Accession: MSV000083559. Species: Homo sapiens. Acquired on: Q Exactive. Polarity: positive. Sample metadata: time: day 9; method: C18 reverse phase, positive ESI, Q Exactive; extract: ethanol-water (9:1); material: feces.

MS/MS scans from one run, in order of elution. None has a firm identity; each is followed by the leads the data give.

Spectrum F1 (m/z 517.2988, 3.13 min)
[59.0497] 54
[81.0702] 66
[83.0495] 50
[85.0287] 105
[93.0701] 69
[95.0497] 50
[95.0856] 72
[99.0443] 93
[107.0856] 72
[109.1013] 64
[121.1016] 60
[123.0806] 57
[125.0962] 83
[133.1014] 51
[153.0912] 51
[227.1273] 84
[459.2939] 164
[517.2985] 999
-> Ranked ion formulas (unconfirmed): C26H45O10+ 0.23; C30H45O5S+ 0.11. By mass alone: 133.1014 C10H13+, 121.1016 C9H13+, 109.1013 C8H13+, 107.0856 C8H11+, 95.0856 C7H11+, 95.0497 C6H7O+, 93.0701 C7H9+, 85.0287 C4H5O2+, 83.0495 C5H7O+, 81.0702 C6H9+, 59.0497 C3H7O+.

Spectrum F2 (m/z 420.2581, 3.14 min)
[67.0547] 249 "C5H7+"
[81.0702] 275 "C6H9+"
[83.0858] 267 "C6H11+"
[95.0857] 781 "C7H11+"
[97.1014] 461 "C7H13+"
[107.0857] 251 "C8H11+"
[109.1013] 295 "C8H13+"
[121.1014] 253 "C9H13+"
[125.0963] 712 "C8H13O+"
[133.1013] 242 "C10H13+"
[139.1120] 264 "C9H15O+"
[189.1123] 532 "C9H17O4+"
[213.1121] 264 "C11H17O4+"
[215.1280] 510 "C11H19O4+"
[227.1282] 999 "C12H19O4+"
[245.1381] 400 "C12H21O5+"
[385.2226] 715 "C20H33O7+"
[401.2550] 287
-> Ion formula probably C20H38NO8+. This scan alone may not settle the call. Estimated probability 0.70.

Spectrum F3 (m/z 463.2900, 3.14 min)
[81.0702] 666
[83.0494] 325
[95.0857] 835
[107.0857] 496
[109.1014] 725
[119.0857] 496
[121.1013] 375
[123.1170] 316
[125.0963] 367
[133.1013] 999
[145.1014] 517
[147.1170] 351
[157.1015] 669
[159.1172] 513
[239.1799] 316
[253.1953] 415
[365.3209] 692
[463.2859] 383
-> Ranked ion formulas (unconfirmed): C23H43O9+ 0.46; C27H43O4S+ 0.11. By mass alone: 159.1172 C12H15+, 157.1015 C12H13+, 147.1170 C11H15+, 145.1014 C11H13+, 133.1013 C10H13+, 123.1170 C9H15+, 121.1013 C9H13+, 119.0857 C9H11+, 109.1014 C8H13+, 107.0857 C8H11+, 95.0857 C7H11+, 81.0702 C6H9+.

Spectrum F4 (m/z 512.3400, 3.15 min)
[55.0548] 164 "C4H7+"
[77.0237] 121 "C2H5O3+"
[81.0701] 61 "C6H9+"
[95.0857] 43 "C7H11+"
[131.0705] 999 "C6H11O3+"
[132.0738] 57
[133.1014] 46 "C10H13+"
-> Ion formula probably C28H50NO5S+. Estimated probability 0.51.

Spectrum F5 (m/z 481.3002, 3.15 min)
[69.0703] 628 "C5H9+"
[81.0702] 687 "C6H9+"
[93.0700] 397 "C7H9+"
[95.0857] 768 "C7H11+"
[105.0701] 362 "C8H9+"
[107.0857] 430 "C8H11+"
[109.1014] 662 "C8H13+"
[121.1014] 505 "C9H13+"
[133.1014] 999 "C10H13+"
[135.1169] 367 "C10H15+"
[145.1014] 719 "C11H13+"
[147.1170] 459 "C11H15+"
[157.1015] 442 "C12H13+"
[159.1172] 680 "C12H15+"
[253.1951] 433 "C19H25+"
[255.2110] 395 "C19H27+"
[365.3209] 353
[383.3324] 411 "C27H43O+"
-> Ion formula probably C27H45O5S+. This spectrum alone may not be enough to confirm it. Estimated probability 0.64.

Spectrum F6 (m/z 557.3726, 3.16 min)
[59.0497] 609 "C3H7O+"
[71.0496] 652 "C4H7O+"
[81.0702] 924 "C6H9+"
[83.0859] 500 "C6H11+"
[93.0701] 713 "C7H9+"
[95.0857] 966 "C7H11+"
[97.0649] 579 "C6H9O+"
[99.0442] 496 "C5H7O2+"
[107.0857] 999 "C8H11+"
[109.0652] 492 "C7H9O+"
[109.1014] 831 "C8H13+"
[119.0857] 624 "C9H11+"
[121.1014] 613 "C9H13+"
[125.0963] 989 "C8H13O+"
[127.1119] 591 "C8H15O+"
[133.1014] 608 "C10H13+"
[143.1070] 897 "C8H15O2+"
[149.0964] 556 "C10H13O+"
-> Ion formula probably C30H53O9+. Estimated probability 0.74.

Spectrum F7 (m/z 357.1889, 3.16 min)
[81.0702] 30 "C6H9+"
[93.0701] 36 "C7H9+"
[95.0494] 25 "C6H7O+"
[95.0857] 37 "C7H11+"
[99.0443] 38 "C5H7O2+"
[107.0857] 31 "C8H11+"
[109.0650] 27 "C7H9O+"
[109.1014] 28 "C8H13+"
[123.0806] 25 "C8H11O+"
[125.0963] 34 "C8H13O+"
[141.0911] 25 "C8H13O2+"
[153.0913] 69 "C9H13O2+"
[155.1069] 34 "C9H15O2+"
[169.0864] 24 "C9H13O3+"
[183.1381] 30 "C11H19O2+"
[187.0580] 234 "C6H12NaO5+"
[323.2219] 34
[357.1890] 999 "precursor"
-> Likely formula C16H30O7 ([M+Na]+, ion C16H30NaO7+). Estimated probability 0.84.

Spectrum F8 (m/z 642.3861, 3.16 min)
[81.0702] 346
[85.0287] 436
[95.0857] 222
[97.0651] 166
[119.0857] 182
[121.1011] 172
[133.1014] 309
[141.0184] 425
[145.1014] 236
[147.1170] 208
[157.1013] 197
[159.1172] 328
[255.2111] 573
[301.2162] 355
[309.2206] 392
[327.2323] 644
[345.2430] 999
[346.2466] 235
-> Ranked ion formulas (unconfirmed): C33H56NO11+ 0.24. By mass alone: 159.1172 C12H15+, 157.1013 C12H13+, 147.1170 C11H15+, 145.1014 C11H13+, 133.1014 C10H13+, 121.1011 C9H13+, 119.0857 C9H11+, 95.0857 C7H11+, 85.0287 C4H5O2+, 81.0702 C6H9+.
